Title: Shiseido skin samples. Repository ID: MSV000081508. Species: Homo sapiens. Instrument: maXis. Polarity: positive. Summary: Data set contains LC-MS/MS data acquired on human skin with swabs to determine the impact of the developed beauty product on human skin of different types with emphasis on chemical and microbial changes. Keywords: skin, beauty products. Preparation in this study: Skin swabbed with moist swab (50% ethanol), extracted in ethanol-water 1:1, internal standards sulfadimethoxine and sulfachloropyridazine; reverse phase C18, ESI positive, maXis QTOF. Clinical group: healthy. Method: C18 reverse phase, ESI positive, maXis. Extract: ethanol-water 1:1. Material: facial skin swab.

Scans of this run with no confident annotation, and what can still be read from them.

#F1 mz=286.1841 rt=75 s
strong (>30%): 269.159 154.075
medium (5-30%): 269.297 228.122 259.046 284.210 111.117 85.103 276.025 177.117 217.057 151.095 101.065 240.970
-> The ion is C11H28NO7+. This scan alone may not settle the call.

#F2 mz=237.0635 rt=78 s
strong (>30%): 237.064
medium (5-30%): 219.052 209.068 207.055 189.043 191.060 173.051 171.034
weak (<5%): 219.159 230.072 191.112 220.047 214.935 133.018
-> Reads as metal adduct ion. Estimated probability 0.63.

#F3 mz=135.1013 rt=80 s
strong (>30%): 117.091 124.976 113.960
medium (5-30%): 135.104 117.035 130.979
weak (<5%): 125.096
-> Tentative composition C6H15O3+.

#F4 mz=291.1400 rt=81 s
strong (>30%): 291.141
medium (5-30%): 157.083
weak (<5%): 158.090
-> Ion C11H24NaO7+, likely [M+Na]+ of C11H24O7; structure open. This ion alone may not settle the call. Estimated probability 0.76.
Peaks:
157.083 C6H14NaO3+
291.141 precursor

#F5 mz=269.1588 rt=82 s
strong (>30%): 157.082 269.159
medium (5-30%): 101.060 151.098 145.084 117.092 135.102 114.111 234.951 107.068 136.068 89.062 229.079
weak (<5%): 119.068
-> Tentative composition C11H25O7+. This scan alone may not settle the call. Some main peaks are unassigned, so the spectrum may be mixed.

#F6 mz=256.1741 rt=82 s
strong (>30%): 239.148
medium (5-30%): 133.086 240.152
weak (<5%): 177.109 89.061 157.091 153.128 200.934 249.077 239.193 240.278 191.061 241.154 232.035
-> [M+NH4]+ of C10H22O6, probably pentaethylene glycol, OCCOCCOCCOCCOCCO. This scan alone may not settle the call. Estimated probability 0.82.
Structure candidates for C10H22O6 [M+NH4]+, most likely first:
pentaethylene glycol, OCCOCCOCCOCCOCCO 0.82
other 0.18
Peaks:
89.061 C4H9O2+
133.086 C6H13O3+
239.148 C10H23O6+

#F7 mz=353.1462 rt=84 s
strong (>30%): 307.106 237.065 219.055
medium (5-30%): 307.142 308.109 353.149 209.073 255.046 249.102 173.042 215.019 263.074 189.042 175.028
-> Reads as metal adduct ion. Estimated probability 0.53.

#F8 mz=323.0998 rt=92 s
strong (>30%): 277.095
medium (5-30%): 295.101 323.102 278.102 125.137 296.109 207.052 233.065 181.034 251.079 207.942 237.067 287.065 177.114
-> Tentative composition C16H16N2NaO4+. Estimated probability 0.61.
Peaks:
207.052 C11H8N2NaO+
237.067 C14H9N2O2+
277.095 C15H14N2NaO2+
323.102 precursor

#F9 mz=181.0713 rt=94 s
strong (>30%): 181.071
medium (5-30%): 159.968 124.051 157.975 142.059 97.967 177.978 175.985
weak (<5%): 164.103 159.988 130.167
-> Tentative composition C7H9N4O2+.

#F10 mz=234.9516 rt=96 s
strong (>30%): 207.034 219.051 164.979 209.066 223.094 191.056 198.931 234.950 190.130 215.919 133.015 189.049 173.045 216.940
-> Precursor loses H2O to 216.940, 2 H2O to 198.931.

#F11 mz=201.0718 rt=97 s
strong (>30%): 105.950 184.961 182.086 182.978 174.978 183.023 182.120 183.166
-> Reads as inorganic or metal-containing ion. This scan alone may not settle the call. Estimated probability 0.69.

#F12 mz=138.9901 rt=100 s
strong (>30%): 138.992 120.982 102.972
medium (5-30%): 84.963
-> Reads as calcium adduct ion (CaCH7O5+). This scan alone may not settle the call. Estimated probability 0.81.

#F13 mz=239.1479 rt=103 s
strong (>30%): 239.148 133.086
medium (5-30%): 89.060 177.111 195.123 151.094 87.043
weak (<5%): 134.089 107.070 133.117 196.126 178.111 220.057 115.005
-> [M+H]+ of C10H22O6, probably pentaethylene glycol, OCCOCCOCCOCCOCCO. Estimated probability 0.86.
Structure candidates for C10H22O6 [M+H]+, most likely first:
pentaethylene glycol, OCCOCCOCCOCCOCCO 0.86
other 0.14
Peaks:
87.043 C4H7O2+
89.060 C4H9O2+
107.070 C4H11O3+
133.086 C6H13O3+
177.111 C8H17O4+
195.123 C8H19O5+
239.148 precursor

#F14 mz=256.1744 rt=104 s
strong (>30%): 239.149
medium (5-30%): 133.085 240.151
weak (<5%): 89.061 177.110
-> [M+NH4]+ of C10H22O6, probably pentaethylene glycol, OCCOCCOCCOCCOCCO. Estimated probability 0.88.
Structure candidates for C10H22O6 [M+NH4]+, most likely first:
pentaethylene glycol, OCCOCCOCCOCCOCCO 0.88
other 0.12
Peaks:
133.085 C6H13O3+
239.149 C10H23O6+

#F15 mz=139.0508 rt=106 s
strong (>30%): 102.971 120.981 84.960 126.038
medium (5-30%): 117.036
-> Reads as inorganic or metal-containing ion. Estimated probability 0.80.

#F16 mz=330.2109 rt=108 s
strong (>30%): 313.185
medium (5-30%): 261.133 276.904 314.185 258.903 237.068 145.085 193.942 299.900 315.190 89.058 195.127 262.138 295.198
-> Tentative composition C20H28NO3+. This scan alone may not settle the call.

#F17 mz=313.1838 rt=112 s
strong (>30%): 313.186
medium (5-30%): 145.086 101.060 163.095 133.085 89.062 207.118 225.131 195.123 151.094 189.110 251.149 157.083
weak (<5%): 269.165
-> Tentative composition C13H29O8+. This scan alone may not settle the call. Estimated probability 0.71.
Structure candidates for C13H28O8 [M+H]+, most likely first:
pentaerythritol ethoxylate (3/4 EO/OH), OCCOCC(COCCO)(COCCO)COCCO 0.24
OCCOCCOCCOCC(CO)OCCOCCO 0.05
COCCOC(COCCO)C(COCCO)OCCO 0.03
other 0.68
Peaks:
89.062 C4H9O2+
101.060 C5H9O2+
133.085 C6H13O3+
145.086 C7H13O3+
195.123 C8H19O5+
251.149 C11H23O6+
313.186 precursor

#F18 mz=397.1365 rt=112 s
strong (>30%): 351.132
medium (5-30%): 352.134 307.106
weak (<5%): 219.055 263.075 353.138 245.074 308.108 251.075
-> Precursor loses CH2O2 to 351.132. Candidate ion formulas, none certain: C16H21N4O8+ (85% of fragment height).

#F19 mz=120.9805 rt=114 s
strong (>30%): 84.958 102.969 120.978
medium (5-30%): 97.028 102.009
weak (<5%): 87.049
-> Reads as inorganic or metal-containing ion. This scan alone may not settle the call. Estimated probability 0.76.

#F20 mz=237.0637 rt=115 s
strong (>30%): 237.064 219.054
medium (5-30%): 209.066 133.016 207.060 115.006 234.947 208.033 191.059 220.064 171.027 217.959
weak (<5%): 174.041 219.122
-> Reads as metal adduct ion. Estimated probability 0.87.

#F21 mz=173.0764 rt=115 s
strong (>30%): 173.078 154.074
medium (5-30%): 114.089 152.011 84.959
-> Tentative composition C6H14NaO4+. This ion alone may not settle the call.

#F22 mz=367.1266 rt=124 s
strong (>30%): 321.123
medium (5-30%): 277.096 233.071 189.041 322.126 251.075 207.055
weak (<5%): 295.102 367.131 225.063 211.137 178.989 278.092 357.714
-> Precursor loses CH2O2 to 321.123. Candidate ion formulas, none certain: C18H18F3N2O3+ (79% of fragment height). Top candidate: [M+H]+ of C18H17F3N2O3. Under C18H18F3N2O3+: main product ions: 321.123 C17H16F3N2O+, 207.055 C10H8FN2O2+.

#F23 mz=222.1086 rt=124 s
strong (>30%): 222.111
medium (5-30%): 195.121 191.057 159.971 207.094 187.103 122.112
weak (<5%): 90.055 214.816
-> The ion is C10H17NNaO3+. This ion alone may not settle the call.

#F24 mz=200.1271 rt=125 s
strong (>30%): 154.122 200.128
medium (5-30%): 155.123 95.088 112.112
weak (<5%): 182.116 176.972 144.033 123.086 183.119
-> Ion C10H18NO3+, likely [M+H]+ of C10H17NO3; structure open. This scan alone may not settle the call. Estimated probability 0.77.
Structure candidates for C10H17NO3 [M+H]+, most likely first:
1-acetamido-4-methylcyclohexane-1-carboxylic acid, CC(=O)NC1(C(=O)O)CCC(C)CC1 0.13
other 0.87
Peaks:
112.112 C7H14N+
154.122 C9H16NO+
200.128 precursor

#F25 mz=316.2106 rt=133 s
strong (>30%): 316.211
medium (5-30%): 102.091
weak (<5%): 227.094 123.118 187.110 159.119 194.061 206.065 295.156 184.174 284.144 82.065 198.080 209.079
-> Ion C16H30NO5+, likely [M+H]+ of C16H29NO5; structure open. This scan alone may not settle the call. Estimated probability 0.83.
Structure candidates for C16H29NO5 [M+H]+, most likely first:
COC(=O)CCC(=O)OCCN1C(C)(C)CC(O)CC1(C)C 0.09
CC1(C)CC(OC(=O)CCCC(=O)O)CC(C)(C)N1CCO (in silico) 0.03
other 0.88
Peaks:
82.065 C5H8N+
102.091 C5H12NO+
123.118 C9H15+
187.110 C13H15O+
316.211 precursor

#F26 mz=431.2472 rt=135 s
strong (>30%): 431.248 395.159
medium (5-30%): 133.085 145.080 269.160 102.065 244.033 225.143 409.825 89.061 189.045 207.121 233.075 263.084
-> Low-mass fragments fit 102.065 C3H8N3O+, 89.061 C4H9O2+. Possible markers: 89.061 (polyethylene glycol unit).

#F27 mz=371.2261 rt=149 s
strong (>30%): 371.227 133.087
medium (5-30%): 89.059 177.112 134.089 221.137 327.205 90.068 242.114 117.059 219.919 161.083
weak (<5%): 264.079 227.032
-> [M+H]+ of C16H34O9, probably Octaethylene glycol, OCCOCCOCCOCCOCCOCCOCCOCCO. Estimated probability 0.84.
Structure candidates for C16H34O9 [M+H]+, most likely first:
Octaethylene glycol, OCCOCCOCCOCCOCCOCCOCCOCCO 0.84
other 0.16
Peaks:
89.059 C4H9O2+
133.087 C6H13O3+
177.112 C8H17O4+
221.137 C10H21O5+
327.205 C14H31O8+
371.227 precursor

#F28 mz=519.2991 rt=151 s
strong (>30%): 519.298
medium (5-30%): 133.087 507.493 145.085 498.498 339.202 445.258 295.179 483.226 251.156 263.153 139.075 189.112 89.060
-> Low-mass fragments fit 89.060 C4H9O2+. Possible markers: 89.060 (polyethylene glycol unit).

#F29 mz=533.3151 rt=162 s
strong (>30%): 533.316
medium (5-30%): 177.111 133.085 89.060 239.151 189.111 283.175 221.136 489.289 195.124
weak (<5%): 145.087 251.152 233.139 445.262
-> Ion C23H49O13+, likely [M+H]+ of C23H48O13; structure open. Estimated probability 0.80.
Structure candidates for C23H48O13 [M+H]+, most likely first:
OCCOCCOCCOCCOCCOCC(O)COCCOCCOCCOCCOCCO (in silico) 0.05
OCCOCCOCCOCCOCCOCCOCC(O)COCCOCCOCCOCCO (in silico) 0.03
OCCOCCOCCOCC(COCCOCCO)(COCCOCCO)COCCOCCO 0.03
other 0.89
Peaks:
89.060 C4H9O2+
133.085 C6H13O3+
145.087 C7H13O3+
177.111 C8H17O4+
189.111 C9H17O4+
195.124 C8H19O5+
221.136 C10H21O5+
233.139 C11H21O5+
239.151 C10H23O6+
251.152 C11H23O6+
283.175 C12H27O7+
445.262 C19H41O11+
489.289 C21H45O12+
533.316 precursor
